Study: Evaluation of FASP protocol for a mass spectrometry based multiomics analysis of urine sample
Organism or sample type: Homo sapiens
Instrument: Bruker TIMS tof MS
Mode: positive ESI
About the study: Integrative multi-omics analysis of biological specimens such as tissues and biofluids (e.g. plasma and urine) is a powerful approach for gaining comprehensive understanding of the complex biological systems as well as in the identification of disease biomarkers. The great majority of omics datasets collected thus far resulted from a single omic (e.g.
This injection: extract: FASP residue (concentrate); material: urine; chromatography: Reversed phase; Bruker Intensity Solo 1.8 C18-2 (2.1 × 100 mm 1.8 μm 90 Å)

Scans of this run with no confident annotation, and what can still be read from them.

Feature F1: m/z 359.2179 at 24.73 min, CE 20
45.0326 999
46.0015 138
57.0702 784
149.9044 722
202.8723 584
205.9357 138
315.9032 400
Ion formula probably C20H32NaO4+. This scan alone may not settle the call. Some main peaks are unassigned, so the spectrum may be mixed.

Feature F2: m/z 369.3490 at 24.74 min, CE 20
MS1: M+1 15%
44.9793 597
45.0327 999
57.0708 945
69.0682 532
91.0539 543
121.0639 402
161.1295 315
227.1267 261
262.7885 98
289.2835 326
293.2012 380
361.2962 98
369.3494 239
By mass alone: 121.0639 C8H9O+, 91.0539 C7H7+, 45.0327 C2H5O+. Possible markers: 91.0539 (benzyl or tropylium).

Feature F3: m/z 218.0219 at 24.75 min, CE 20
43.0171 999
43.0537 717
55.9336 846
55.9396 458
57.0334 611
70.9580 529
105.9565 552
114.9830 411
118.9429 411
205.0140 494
Likely inorganic or metal-containing ion. This scan alone may not settle the call. (p = 0.78)

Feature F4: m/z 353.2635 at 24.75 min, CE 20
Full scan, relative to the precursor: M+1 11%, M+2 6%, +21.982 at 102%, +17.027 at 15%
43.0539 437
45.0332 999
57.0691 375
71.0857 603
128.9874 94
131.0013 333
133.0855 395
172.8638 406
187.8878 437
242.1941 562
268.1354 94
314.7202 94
By mass alone: 133.0855 C6H13O3+, 71.0857 C5H11+, 57.0691 C4H9+, 45.0332 C2H5O+, 43.0539 C3H7+. Possible markers: 133.0855 (polyethylene glycol unit).

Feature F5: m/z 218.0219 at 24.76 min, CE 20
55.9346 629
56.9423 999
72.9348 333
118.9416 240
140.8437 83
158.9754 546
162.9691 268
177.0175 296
Likely inorganic or metal-containing ion. (p = 0.80)

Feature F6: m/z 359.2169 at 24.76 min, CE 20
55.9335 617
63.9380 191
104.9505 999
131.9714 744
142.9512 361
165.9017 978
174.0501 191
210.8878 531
Ion formula probably C20H32NaO4+. This scan alone may not settle the call. Some main peaks are unassigned, so the spectrum may be mixed.

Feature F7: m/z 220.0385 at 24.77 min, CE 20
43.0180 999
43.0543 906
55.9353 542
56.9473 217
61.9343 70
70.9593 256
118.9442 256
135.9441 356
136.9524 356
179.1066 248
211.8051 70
Likely inorganic or metal-containing ion. (p = 0.65)

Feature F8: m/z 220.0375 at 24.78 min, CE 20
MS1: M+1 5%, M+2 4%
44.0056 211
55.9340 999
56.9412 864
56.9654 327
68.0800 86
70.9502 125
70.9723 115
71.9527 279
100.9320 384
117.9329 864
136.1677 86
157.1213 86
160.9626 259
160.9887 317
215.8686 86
Likely inorganic or metal-containing ion. (p = 0.65)

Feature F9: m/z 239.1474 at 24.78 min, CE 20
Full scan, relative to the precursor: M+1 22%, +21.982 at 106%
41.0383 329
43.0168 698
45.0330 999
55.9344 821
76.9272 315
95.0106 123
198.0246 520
Likely formula C10H22O6 ([M+H]+, ion C10H23O6+). Class: Organooxygen compounds. This scan alone may not settle the call. (p = 0.91).
Peak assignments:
41.0383 = C3H5+
43.0168 = C2H3O+
45.0330 = C2H5O+
Candidates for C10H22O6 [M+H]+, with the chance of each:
pentaethylene glycol, OCCOCCOCCOCCOCCO, p=11%
not listed, p=89%

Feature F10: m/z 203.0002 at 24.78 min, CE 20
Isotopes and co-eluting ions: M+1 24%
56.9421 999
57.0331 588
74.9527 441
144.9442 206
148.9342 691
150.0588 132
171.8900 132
Likely inorganic or metal-containing ion. (p = 0.65)

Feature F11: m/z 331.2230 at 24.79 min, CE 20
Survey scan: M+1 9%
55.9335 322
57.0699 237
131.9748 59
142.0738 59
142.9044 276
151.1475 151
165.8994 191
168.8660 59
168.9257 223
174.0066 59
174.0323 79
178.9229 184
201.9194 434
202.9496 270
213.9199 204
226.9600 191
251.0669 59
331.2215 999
By mass alone: 151.1475 C11H19+, 57.0699 C4H9+.

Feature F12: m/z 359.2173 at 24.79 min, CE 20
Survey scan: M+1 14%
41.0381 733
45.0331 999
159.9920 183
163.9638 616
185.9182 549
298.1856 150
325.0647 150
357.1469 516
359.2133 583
By mass alone: 45.0331 C2H5O+, 41.0381 C3H5+.

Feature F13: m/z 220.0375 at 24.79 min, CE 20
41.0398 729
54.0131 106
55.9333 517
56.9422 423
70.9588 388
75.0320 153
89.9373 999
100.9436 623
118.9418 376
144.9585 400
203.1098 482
Likely inorganic or metal-containing ion. (p = 0.65)

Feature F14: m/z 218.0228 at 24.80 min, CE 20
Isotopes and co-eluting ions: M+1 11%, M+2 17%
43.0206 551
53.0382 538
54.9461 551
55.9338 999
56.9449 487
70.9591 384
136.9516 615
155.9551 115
Likely inorganic or metal-containing ion. (p = 0.65)

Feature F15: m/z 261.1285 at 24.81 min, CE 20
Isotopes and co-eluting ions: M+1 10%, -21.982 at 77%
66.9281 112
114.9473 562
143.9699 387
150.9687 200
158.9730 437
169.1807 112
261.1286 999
Ion formula probably C10H22NaO6+. Another ion of the same compound would help confirm this. Some main peaks are unassigned, so the spectrum may be mixed.

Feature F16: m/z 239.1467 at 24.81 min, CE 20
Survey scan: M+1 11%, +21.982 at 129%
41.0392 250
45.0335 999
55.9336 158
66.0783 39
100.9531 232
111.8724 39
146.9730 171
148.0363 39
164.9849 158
Likely formula C10H22O6 ([M+H]+, ion C10H23O6+). Class: Organooxygen compounds. This scan alone may not settle the call. (p = 0.91).
Peak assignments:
41.0392 = C3H5+
45.0335 = C2H5O+
Candidates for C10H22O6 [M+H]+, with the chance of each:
pentaethylene glycol, OCCOCCOCCOCCOCCO, p=11%
not listed, p=89%

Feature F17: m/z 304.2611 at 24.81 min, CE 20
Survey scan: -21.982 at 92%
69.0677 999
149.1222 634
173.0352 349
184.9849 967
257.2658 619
Ion formula probably C18H35NNaO+. Another ion of the same compound would help confirm this. Some main peaks are unassigned, so the spectrum may be mixed.

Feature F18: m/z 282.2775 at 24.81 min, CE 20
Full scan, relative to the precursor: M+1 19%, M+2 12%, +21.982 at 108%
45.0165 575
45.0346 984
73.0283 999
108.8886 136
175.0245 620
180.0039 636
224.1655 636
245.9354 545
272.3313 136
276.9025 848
Ion formula probably C18H36NO+. Some main peaks are unassigned, so the spectrum may be mixed.

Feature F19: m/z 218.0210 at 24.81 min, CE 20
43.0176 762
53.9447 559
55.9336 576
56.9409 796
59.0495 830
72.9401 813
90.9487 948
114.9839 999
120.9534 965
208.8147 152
Likely inorganic or metal-containing ion. (p = 0.65)

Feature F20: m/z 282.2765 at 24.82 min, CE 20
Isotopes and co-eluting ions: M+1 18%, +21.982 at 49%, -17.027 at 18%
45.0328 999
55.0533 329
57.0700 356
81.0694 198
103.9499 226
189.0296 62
Ion formula probably C18H36NO+. This scan alone may not settle the call. (p = 0.67).
Peak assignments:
45.0328 = C2H5O+
55.0533 = C4H7+
57.0700 = C4H9+
81.0694 = C6H9+

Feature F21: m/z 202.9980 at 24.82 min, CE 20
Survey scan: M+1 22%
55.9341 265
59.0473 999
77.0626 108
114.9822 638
Likely inorganic or metal-containing ion. This scan alone may not settle the call. (p = 0.78)

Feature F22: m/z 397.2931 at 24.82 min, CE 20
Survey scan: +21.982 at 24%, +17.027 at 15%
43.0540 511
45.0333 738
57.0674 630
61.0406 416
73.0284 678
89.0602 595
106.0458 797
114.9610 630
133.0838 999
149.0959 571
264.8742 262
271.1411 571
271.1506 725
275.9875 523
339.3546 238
By mass alone: 149.0959 C10H13O+, 73.0284 C3H5O2+, 45.0333 C2H5O+, 43.0540 C3H7+.
